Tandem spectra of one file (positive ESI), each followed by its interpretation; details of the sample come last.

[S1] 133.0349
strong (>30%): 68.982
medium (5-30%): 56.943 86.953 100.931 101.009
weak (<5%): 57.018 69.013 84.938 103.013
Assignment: Likely magnesium adduct ion: MgC3H9O4+. Eluted at 8.4 min.

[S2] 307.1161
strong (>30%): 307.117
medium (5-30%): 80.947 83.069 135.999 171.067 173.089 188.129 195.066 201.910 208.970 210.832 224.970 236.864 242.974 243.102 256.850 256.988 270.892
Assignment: No formula scored well. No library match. Eluted at 8.0 min.

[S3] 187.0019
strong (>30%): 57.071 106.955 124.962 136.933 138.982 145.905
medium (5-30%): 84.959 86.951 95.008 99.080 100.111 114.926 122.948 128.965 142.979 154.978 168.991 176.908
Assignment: Likely inorganic or metal-containing ion. This scan alone may not settle the call. Eluted at 8.1 min.

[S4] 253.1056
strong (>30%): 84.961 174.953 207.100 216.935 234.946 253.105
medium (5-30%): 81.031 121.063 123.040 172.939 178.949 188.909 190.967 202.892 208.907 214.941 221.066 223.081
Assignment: Mass differences fit CH2O2 to 207.100, C5H8O4 to 121.063. No formula scored well. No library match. Eluted at 8.4 min.

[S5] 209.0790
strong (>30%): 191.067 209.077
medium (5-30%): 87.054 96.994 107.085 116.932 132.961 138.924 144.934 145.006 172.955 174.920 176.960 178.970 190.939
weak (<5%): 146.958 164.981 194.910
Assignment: Mass differences fit H2O to 191.067. No formula scored well. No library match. Eluted at 8.1 min.

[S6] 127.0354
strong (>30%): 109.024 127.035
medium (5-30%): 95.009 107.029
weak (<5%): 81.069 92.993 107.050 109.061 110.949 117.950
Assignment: Likely magnesium adduct ion: MgC3H7N2O2+. This scan alone may not settle the call. Eluted at 8.3 min.

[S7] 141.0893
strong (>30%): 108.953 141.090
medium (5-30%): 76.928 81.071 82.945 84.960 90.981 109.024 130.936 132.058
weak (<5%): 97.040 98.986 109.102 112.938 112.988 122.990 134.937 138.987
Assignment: No formula scored well. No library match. Eluted at 8.1 min.

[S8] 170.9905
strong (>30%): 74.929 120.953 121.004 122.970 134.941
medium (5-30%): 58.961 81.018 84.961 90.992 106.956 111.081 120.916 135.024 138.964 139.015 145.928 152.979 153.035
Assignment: Likely inorganic or metal-containing ion. This scan alone may not settle the call. Eluted at 8.0 min.

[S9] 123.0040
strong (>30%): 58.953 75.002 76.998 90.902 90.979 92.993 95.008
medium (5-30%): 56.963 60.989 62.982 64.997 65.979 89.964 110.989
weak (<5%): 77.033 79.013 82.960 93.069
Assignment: Mass differences fit CO to 95.008, CH2O to 92.993, CH2O2 to 76.998. No formula scored well. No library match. Eluted at 8.2 min.

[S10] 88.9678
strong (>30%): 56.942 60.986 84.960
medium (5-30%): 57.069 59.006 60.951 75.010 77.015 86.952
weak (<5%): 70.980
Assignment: Likely inorganic or metal-containing ion. Eluted at 8.3 min.

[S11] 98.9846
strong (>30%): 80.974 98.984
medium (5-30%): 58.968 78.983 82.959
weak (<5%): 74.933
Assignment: Likely inorganic or metal-containing ion. This scan alone may not settle the call. Eluted at 8.0 min.

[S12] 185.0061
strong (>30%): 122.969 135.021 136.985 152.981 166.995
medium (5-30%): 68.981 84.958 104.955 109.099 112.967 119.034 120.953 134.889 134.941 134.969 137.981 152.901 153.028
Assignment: Likely inorganic or metal-containing ion. Eluted at 8.0 min.

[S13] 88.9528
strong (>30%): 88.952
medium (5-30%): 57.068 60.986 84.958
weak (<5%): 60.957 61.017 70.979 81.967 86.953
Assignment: Likely inorganic or metal-containing ion. Eluted at 8.2 min.

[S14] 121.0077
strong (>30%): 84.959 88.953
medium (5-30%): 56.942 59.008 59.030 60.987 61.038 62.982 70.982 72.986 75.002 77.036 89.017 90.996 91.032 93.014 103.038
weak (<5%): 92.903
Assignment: Likely inorganic or metal-containing ion. This scan alone may not settle the call. Eluted at 8.3 min.

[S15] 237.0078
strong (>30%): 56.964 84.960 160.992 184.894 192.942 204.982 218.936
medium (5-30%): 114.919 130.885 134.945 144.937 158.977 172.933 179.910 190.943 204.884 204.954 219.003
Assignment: Likely inorganic or metal-containing ion. Eluted at 8.0 min.

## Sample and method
Species: Mus musculus
MS platform: 6545 Q-TOF LC/MS
Run details: latitude and longitude as deposited: 40.00 N, 83.02 W; treatment: no ARDS, untreated; material: bronchoalveolar lavage fluid; health: healthy; extract: chloroform-methanol-water (1:3:1)
Dataset: Untargeted metabolomics of mice BALF (treatment of ARDS with EVs) (POS mode 1E4 1E3)
